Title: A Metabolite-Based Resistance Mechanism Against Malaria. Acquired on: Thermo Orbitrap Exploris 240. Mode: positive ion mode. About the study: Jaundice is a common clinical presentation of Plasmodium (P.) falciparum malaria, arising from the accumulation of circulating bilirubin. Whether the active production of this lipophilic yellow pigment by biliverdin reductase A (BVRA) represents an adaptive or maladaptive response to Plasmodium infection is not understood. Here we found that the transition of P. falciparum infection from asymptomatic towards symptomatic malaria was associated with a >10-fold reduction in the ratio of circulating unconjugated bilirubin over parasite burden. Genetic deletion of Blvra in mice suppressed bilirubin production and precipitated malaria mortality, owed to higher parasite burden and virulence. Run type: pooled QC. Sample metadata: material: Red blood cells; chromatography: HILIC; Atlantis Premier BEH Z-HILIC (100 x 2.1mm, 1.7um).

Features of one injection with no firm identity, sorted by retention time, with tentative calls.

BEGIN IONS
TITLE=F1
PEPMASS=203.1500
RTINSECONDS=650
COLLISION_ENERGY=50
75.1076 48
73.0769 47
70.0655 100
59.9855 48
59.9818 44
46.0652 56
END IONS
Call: Tentative composition C8H19N4O2+. Likely class: Carboxylic acids and derivatives. Estimated probability 0.75.
Chance of each structure for C8H18N4O2 [M+H]+: Arginine ethyl ester, CCOC(=O)C(N)CCCNC(=N)N 34% | Symmetric dimethylarginine, CN=C(NC)NCCCC(N)C(=O)O 4% | none of these 62%

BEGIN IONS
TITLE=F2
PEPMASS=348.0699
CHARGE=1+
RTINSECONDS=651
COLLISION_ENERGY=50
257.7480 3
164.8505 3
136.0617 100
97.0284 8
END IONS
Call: [M+H]+ of C10H14N5O7P; best candidate, uncertain: adenosine 5'-monophosphate, Nc1ncnc2c1ncn2C1OC(COP(=O)(O)O)C(O)C1O. Estimated probability 0.61.
Chance of each structure for C10H14N5O7P [M+H]+: adenosine 5'-monophosphate, Nc1ncnc2c1ncn2C1OC(COP(=O)(O)O)C(O)C1O 61% | 2'-Adenylic acid, Nc1ncnc2c1ncn2C1OC(CO)C(O)C1OP(=O)(O)O 10% | none of these 29%

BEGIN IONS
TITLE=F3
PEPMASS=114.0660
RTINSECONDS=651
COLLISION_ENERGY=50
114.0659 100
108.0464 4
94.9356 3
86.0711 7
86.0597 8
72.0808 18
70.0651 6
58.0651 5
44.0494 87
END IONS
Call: Likely Creatinine, CN1CC(=O)NC1=N (C4H7N3O, [M+H]+). Estimated probability 0.87.
Chance of each structure for C4H7N3O [M+H]+: Creatinine, CN1CC(=O)NC1=N 87% | none of these 13%

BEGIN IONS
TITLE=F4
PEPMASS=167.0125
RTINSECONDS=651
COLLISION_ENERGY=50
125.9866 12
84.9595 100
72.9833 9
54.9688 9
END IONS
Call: Likely inorganic or metal-containing ion. Estimated probability 0.65.

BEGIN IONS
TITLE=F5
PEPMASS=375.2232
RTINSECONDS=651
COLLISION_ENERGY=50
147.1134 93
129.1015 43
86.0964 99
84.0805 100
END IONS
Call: [M+H]+ of C16H30N4O6; a weak lead is aspartylleucyllysine, CC(C)CC(NC(=O)C(N)CC(=O)O)C(=O)NC(CCCCN)C(=O)O or something close to it. Estimated probability 0.52. The spectrum may be mixed.

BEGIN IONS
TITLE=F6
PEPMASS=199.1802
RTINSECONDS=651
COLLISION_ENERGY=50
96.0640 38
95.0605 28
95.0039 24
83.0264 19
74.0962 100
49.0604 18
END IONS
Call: Likely formula C11H22N2O ([M+H]+, ion C11H23N2O+). Likely class: Organic carbonic acids and derivatives. A better scan would help confirm this. Estimated probability 0.81.

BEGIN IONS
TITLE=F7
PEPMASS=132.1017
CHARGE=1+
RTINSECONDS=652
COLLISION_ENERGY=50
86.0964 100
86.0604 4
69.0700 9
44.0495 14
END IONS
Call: Losses from the precursor: CH2O2 to 86.0964. [M+H]+ of C6H13NO2; probably Leucine, CC(C)CC(N)C(=O)O or a near isomer. Estimated probability 0.83.
Chance of each structure for C6H13NO2 [M+H]+: Leucine, CC(C)CC(N)C(=O)O 83% | none of these 17%

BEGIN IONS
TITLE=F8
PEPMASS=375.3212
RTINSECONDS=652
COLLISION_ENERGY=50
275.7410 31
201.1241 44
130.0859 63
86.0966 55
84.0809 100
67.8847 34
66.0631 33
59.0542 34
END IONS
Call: Tentative composition C20H43N2O4+. Estimated probability 0.57.

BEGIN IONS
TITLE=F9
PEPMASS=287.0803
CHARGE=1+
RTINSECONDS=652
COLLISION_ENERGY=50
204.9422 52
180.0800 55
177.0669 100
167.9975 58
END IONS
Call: Tentative composition C9H21O6P2+. A better scan would help confirm this.

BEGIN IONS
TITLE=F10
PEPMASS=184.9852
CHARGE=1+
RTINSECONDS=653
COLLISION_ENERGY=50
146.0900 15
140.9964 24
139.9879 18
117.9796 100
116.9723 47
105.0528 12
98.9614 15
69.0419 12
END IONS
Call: Likely inorganic or metal-containing ion. Estimated probability 0.80.

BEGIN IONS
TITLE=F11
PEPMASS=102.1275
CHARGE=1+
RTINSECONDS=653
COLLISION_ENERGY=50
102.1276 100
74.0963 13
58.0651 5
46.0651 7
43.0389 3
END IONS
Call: Losses from the precursor: C2H4 to 74.0963, C4H8 to 46.0651. Likely Triethylamine, CCN(CC)CC (C6H15N, [M+H]+). Likely class: Organonitrogen compounds. Estimated probability 0.71.
Chance of each structure for C6H15N [M+H]+: Triethylamine, CCN(CC)CC 71% | none of these 29%

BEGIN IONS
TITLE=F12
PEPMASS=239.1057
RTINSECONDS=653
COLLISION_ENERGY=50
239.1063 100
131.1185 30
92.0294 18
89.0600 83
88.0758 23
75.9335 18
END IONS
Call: Likely 4-(2-Hydroxyethyl)-1-piperazineethanesulfonic acid, O=S(=O)(O)CCN1CCN(CCO)CC1 (C8H18N2O4S, [M+H]+). Estimated probability 0.76. The spectrum may be mixed.
Chance of each structure for C8H18N2O4S [M+H]+: 4-(2-Hydroxyethyl)-1-piperazineethanesulfonic acid, O=S(=O)(O)CCN1CCN(CCO)CC1 76% | none of these 24%

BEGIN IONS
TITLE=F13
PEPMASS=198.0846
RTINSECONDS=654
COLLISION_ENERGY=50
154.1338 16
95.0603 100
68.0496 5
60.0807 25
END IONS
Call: Likely Citrulline, NC(=O)NCCCC(N)C(=O)O (C6H13N3O3, [M+Na]+). This ion alone may not settle the call. Estimated probability 0.89. The spectrum may be mixed.

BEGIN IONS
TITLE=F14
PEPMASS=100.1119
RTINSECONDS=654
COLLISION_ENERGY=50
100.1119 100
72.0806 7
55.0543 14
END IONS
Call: Losses from the precursor: C2H4 to 72.0806, C2H7N to 55.0543. Likely formula C6H13N ([M+H]+, ion C6H14N+). Estimated probability 0.87.

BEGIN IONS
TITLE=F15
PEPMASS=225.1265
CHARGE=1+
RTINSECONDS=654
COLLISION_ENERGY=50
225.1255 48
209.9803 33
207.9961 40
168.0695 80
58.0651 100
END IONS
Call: Likely formula C8H20N2O3S ([M+H]+, ion C8H21N2O3S+). Estimated probability 0.73.

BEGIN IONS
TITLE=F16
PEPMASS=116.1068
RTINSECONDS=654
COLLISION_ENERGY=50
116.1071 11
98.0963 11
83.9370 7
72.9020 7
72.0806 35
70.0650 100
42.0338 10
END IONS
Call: Losses from the precursor: C2H6O to 70.0650. The ion is C6H14NO+. A better scan would help confirm this. Estimated probability 0.98. The spectrum may be mixed.

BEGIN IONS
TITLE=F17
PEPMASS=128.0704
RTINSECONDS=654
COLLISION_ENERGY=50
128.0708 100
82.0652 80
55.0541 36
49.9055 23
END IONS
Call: Losses from the precursor: CH2O2 to 82.0652. Likely formula C6H9NO2 ([M+H]+, ion C6H10NO2+). Estimated probability 0.77.
Chance of each structure for C6H9NO2 [M+H]+: 4-Methylene-proline, C=C1CNC(C(=O)O)C1 15% | 2,3,4,5-tetrahydropyridine-2-carboxylic acid, O=C(O)C1CCCC=N1 10% | Baikiain, O=C(O)C1CC=CCN1 3% | none of these 72%

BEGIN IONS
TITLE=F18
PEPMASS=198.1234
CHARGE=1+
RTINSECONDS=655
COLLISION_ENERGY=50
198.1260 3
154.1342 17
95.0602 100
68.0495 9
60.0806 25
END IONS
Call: Losses from the precursor: CO2 to 154.1342. Likely Hercynine, C[N+](C)(C)C(Cc1cnc[nH]1)C(=O)[O-] (C9H15N3O2, [M+H]+). Estimated probability 0.71.
Chance of each structure for C9H15N3O2 [M+H]+: Hercynine, C[N+](C)(C)C(Cc1cnc[nH]1)C(=O)[O-] 71% | none of these 29%

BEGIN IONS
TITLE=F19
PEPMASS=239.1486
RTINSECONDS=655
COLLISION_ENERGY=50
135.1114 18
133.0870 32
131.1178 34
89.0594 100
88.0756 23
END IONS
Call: [M+H]+ of C10H22O6; best candidate, uncertain: pentaethylene glycol, OCCOCCOCCOCCOCCO.

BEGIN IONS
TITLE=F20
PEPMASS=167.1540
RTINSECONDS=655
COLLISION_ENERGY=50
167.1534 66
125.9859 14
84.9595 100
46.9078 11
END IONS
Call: Tentative composition C10H19N2+. Much of the strong signal is not assigned to this ion. The spectrum may be mixed.

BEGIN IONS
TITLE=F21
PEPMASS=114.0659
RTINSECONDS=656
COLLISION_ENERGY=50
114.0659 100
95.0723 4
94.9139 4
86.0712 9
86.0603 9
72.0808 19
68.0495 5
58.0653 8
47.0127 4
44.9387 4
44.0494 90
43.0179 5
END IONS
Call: Losses from the precursor: CO to 86.0712. Likely Creatinine, CN1CC(=O)NC1=N (C4H7N3O, [M+H]+). Estimated probability 0.87.
Chance of each structure for C4H7N3O [M+H]+: Creatinine, CN1CC(=O)NC1=N 87% | none of these 13%

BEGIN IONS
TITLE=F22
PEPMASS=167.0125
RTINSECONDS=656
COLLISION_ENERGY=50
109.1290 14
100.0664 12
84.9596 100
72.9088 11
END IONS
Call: Likely inorganic or metal-containing ion. Estimated probability 0.65.

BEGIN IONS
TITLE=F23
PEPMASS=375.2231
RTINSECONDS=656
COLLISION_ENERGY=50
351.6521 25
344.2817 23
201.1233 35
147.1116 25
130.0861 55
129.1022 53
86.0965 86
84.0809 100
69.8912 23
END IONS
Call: [M+H]+ of C16H30N4O6; a weak lead is aspartylisoleucyllysine, CCC(C)C(NC(=O)C(N)CC(=O)O)C(=O)NC(CCCCN)C(=O)O or something close to it. Estimated probability 0.52. The spectrum may be mixed.
Chance of each structure for C16H30N4O6 [M+H]+: aspartylleucyllysine, CC(C)CC(NC(=O)C(N)CC(=O)O)C(=O)NC(CCCCN)C(=O)O 10% | aspartylisoleucyllysine, CCC(C)C(NC(=O)C(N)CC(=O)O)C(=O)NC(CCCCN)C(=O)O 9% | none of these 81%

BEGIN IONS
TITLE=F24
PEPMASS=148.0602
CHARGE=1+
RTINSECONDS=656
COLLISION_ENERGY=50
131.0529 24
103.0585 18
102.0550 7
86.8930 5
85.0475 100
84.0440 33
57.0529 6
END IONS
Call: Losses from the precursor: CH2O2 + H2O to 84.0440. The ion is C5H10NO4+. Much of the strong signal is not assigned to this ion.

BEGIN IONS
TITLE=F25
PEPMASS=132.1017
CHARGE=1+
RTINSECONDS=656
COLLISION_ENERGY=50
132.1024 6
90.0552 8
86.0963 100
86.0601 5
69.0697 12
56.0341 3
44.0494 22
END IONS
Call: Losses from the precursor: CH2O2 to 86.0963. [M+H]+ of C6H13NO2; probably Leucine, CC(C)CC(N)C(=O)O or a near isomer. Likely class: Carboxylic acids and derivatives. Estimated probability 0.82.
Chance of each structure for C6H13NO2 [M+H]+: Leucine, CC(C)CC(N)C(=O)O 82% | none of these 18%
